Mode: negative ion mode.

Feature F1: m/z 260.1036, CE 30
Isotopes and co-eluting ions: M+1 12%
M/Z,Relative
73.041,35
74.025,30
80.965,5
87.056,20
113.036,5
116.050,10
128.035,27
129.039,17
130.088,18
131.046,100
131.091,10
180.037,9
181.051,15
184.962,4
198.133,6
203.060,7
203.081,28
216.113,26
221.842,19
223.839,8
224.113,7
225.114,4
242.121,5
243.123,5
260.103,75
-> Likely Glycyl-tryptophan, NCC(=O)NC(Cc1c[nH]c2ccccc12)C(=O)O or a close isomer (C13H15N3O3, [M-H]-). Likely class: Carboxylic acids and derivatives. Observed at 200 s.
Fragment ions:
260.103 C13H14N3O3- (precursor)
216.113 C12H14N3O-
203.081 C11H11N2O2-
131.046 C4H7N2O3-
128.035 C5H6NO3-
116.050 C8H6N-
113.036 C4H5N2O2-
87.056 C3H7N2O-
74.025 C2H4NO2-
73.041 C2H5N2O-
Candidates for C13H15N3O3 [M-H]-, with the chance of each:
Glycyl-tryptophan, NCC(=O)NC(Cc1c[nH]c2ccccc12)C(=O)O 0.72
something else 0.28

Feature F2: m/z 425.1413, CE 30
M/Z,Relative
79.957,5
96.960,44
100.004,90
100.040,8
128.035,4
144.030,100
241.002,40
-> Best ion formula, uncertain: C18H26NaO10-. This ion alone may not settle the call. Some main peaks are unassigned, so the spectrum may be mixed. The spectrum may be mixed. Observed at 198 s.

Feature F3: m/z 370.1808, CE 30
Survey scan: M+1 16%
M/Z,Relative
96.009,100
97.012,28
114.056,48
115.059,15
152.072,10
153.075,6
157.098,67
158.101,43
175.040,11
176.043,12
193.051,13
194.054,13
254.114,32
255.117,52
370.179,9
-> Likely formula C16H26N4O6 ([M-H]-, ion C16H25N4O6-). What was isolated is the M+1 isotope of that ion. Observed at 196 s.

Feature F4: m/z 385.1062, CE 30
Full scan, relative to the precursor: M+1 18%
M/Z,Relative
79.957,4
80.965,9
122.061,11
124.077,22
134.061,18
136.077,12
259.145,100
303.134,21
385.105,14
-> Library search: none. Candidate ion formulas, none certain: C16H21N2O7S- (score 0.68, explains 91%). If right, neutral C16H22N2O7S, [M-H]-. If C16H21N2O7S-: peaks explained: 303.134 C16H19N2O4-, 259.145 C15H19N2O2-, 136.077 C8H10NO-, 134.061 C8H8NO-, 124.077 C7H10NO-, 122.061 C7H8NO-, 80.965 HO3S-. Observed at 202 s.

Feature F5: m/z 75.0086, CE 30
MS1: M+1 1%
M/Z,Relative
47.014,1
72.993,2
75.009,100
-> Composition C2H3O3-; not identified further. This scan alone may not settle the call. Observed at 197 s.

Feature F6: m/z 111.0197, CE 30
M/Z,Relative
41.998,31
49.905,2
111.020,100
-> Likely formula C4H4N2O2 ([M-H]-, ion C4H3N2O2-). This scan alone may not settle the call. Observed at 198 s.
Fragment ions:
111.020 C4H3N2O2- (precursor)
41.998 CNO-
Candidates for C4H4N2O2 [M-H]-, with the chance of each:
Uracil, O=c1cc[nH]c(=O)[nH]1 0.37
something else 0.63

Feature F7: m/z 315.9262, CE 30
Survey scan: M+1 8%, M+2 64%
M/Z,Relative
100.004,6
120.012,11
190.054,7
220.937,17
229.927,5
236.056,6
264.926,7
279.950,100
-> Likely inorganic or metal-containing ion. Observed at 193 s.

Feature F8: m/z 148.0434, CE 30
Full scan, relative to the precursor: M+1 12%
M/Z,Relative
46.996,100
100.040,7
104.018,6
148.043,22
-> Likely formula C5H11NO2S ([M-H]-, ion C5H10NO2S-). Observed at 194 s.
Fragment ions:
148.043 C5H10NO2S- (precursor)
104.018 C3H6NOS-
100.040 C4H6NO2-
46.996 CH3S-
Candidates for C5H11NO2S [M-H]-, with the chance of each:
Methionine, CSCCC(N)C(=O)O 0.22
something else 0.78

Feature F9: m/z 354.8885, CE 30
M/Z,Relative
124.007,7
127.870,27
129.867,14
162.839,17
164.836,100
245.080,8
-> Likely inorganic or metal-containing ion. Observed at 194 s.

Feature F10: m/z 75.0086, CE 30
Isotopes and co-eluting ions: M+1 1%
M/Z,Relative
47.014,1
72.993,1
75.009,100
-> Composition C2H3O3-; not identified further. This scan alone may not settle the call. Observed at 201 s.

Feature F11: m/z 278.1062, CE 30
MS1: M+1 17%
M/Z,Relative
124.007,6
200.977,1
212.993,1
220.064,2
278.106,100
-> Likely formula C11H21NO5S ([M-H]-, ion C11H20NO5S-). Likely class: Fatty Acyls. This scan alone may not settle the call. Observed at 198 s.
Fragment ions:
278.106 C11H20NO5S- (precursor)
220.064 C8H14NO4S-
124.007 C2H6NO3S-

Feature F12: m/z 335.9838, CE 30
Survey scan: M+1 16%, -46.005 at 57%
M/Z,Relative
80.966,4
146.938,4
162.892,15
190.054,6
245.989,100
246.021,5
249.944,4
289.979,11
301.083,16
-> Best ion formula, uncertain: C9H6NO13-. Observed at 194 s.
Fragment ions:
245.989 C7H4NO9-

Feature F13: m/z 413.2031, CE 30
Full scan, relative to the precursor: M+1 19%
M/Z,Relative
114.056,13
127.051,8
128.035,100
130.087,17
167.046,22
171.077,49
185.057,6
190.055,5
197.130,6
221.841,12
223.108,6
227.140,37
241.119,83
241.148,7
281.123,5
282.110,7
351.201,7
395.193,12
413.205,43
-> Best ion formula, uncertain: C18H29N4O7-. Observed at 193 s.
Fragment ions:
413.205 C18H29N4O7- (precursor)
395.193 C18H27N4O6-
282.110 C12H16N3O5-
241.119 C11H17N2O4-
227.140 C11H19N2O3-
223.108 C11H15N2O3-
197.130 C10H17N2O2-
185.057 C7H9N2O4-
171.077 C7H11N2O3-
167.046 C7H7N2O3-
130.087 C6H12NO2-
128.035 C5H6NO3-
127.051 C5H7N2O2-
114.056 C5H8NO2-

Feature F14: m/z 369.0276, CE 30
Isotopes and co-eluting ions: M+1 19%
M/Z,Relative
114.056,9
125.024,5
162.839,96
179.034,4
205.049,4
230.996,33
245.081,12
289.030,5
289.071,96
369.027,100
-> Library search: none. No confident formula. Mass differences fit SO3 to 289.071. Observed at 202 s.

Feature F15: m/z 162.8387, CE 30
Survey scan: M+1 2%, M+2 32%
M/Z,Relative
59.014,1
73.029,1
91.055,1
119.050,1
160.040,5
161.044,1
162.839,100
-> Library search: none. No confident formula. Observed at 200 s.

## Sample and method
Source: Mus musculus
Acquired on: Thermo Orbitrap Exploris 120
Study design: Young mice were gavaged with sodium fluoride at low or high dose or with saline for 8 weeks to test how fluoride affects the intestinal barrier and gut microbiota. Ileal contents were profiled by untargeted metabolomics to link metabolite changes to barrier and cytoskeleton effects.
Material: ileal contents
Treatment: sodium fluoride (gavage)
Dose: 12 mg/kg
Extract: 80% methanol-water
Strain: C57BL/6J
Time: 8 weeks
Project: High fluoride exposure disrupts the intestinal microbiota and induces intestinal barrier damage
